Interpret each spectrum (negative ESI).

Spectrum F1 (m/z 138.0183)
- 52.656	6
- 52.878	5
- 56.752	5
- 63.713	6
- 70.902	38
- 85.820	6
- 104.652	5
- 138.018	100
Reads as inorganic or metal-containing ion. This scan alone may not settle the call. It comes off at 908 s. CE 21.5.

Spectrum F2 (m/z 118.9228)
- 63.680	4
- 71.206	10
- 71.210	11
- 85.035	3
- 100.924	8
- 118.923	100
Reads as inorganic or metal-containing ion. This scan alone may not settle the call. The spectrum may be mixed. It comes off at 916 s. CE 21.5.

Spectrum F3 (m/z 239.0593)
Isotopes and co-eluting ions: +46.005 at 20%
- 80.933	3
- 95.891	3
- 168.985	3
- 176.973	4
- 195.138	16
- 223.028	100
Ranked ion formulas (unconfirmed): C8H15O6S- 0.41; C11H12ClN2O2- 0.13. It comes off at 906 s. CE 21.5.

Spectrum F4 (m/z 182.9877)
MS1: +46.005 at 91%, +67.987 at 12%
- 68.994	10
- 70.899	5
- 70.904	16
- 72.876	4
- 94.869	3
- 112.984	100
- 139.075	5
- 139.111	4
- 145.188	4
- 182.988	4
Reads as inorganic or metal-containing ion. It comes off at 903 s. CE 21.5.

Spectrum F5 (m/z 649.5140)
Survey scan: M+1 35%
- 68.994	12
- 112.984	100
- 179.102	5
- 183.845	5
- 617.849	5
Reads as inorganic or metal-containing ion. It comes off at 911 s. CE 21.5.

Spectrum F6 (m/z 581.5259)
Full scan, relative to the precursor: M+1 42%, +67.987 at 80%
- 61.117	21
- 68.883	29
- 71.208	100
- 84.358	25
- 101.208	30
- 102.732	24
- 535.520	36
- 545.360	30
Tentative composition C35H69N2O4-. Some main peaks are unassigned, so the spectrum may be mixed. It comes off at 910 s. CE 21.5.

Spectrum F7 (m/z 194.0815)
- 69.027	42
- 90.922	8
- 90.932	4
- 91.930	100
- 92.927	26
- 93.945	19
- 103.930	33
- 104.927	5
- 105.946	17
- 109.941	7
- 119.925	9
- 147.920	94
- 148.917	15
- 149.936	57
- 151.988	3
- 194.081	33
Reads as inorganic or metal-containing ion. The spectrum may be mixed. It comes off at 910 s. CE 21.5.

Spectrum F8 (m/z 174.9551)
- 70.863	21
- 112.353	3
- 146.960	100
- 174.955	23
Reads as inorganic or metal-containing ion. This scan alone may not settle the call. It comes off at 916 s. CE 21.5.

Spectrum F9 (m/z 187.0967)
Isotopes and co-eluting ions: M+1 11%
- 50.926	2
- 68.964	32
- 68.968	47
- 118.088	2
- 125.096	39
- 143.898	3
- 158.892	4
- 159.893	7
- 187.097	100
Reads as inorganic or metal-containing ion. This scan alone may not settle the call. It comes off at 911 s. CE 21.5.

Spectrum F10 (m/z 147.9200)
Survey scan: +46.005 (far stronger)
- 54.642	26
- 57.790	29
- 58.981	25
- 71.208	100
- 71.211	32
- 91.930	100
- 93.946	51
Reads as inorganic or metal-containing ion. This scan alone may not settle the call. It comes off at 902 s. CE 21.5.

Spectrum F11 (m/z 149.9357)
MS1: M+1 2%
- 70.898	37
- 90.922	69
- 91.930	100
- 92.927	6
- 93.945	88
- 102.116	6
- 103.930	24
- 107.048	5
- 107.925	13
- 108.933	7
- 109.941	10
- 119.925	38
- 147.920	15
Reads as inorganic or metal-containing ion. It comes off at 907 s. CE 21.5.

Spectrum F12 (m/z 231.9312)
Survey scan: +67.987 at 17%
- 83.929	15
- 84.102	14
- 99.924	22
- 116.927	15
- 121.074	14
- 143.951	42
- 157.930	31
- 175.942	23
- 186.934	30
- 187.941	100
Reads as inorganic or metal-containing ion. It comes off at 904 s. CE 21.5.

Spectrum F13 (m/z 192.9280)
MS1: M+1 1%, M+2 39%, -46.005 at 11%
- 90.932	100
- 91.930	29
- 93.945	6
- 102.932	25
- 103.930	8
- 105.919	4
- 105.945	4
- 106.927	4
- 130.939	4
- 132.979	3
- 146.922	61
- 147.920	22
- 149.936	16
Reads as inorganic or metal-containing ion. It comes off at 904 s. CE 21.5.

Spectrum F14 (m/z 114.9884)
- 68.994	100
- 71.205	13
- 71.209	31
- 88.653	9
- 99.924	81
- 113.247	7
Reads as inorganic or metal-containing ion. This scan alone may not settle the call. The spectrum may be mixed. It comes off at 908 s. CE 21.5.

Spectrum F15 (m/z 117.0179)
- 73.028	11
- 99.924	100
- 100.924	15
Reads as inorganic or metal-containing ion. The spectrum may be mixed. It comes off at 916 s. CE 21.5.

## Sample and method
Organism: Solanum lycopersicum
Mass spectrometer: Thermo Q Exactive Plus Orbitrap
Run details: strain: Moneymaker; material: roots; extract: isopropanol/chloroform/methanol lipid extraction; treatment: control (no waterlogging); method: C30 reversed phase, negative mode; chromatography: Reversed phase; Thermo Accucore C30 (150 x 2.1mm,2.6um)
Project: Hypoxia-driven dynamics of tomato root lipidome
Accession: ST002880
